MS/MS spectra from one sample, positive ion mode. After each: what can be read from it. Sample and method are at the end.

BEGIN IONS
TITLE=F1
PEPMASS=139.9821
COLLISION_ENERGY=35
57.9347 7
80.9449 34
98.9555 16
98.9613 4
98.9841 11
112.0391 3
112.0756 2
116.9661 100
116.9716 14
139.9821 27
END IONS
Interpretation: Reads as inorganic or metal-containing ion. This scan alone may not settle the call. Retention 786 s.

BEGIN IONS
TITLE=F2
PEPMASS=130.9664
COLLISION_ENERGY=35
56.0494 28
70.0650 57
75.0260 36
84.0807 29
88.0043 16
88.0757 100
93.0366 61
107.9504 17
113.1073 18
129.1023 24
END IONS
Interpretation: No confident formula. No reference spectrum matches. The spectrum may be mixed. Retention 786 s.

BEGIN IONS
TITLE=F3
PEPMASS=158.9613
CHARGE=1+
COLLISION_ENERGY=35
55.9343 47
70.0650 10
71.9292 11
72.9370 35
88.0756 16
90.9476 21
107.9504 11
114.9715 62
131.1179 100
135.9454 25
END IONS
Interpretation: Likely iron adduct ion: FeC3H5NO3+. Retention 786 s.

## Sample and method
Organism or sample type: Homo sapiens
Acquired on: Thermo Orbitrap Fusion Lumos Tribrid
Sample: method: reversed-phase positive mode; material: pre-infusion CD19 CAR-T cells; clinical group: leukemia; sample source: CAR-T cells; outcome: Short term responders
Study: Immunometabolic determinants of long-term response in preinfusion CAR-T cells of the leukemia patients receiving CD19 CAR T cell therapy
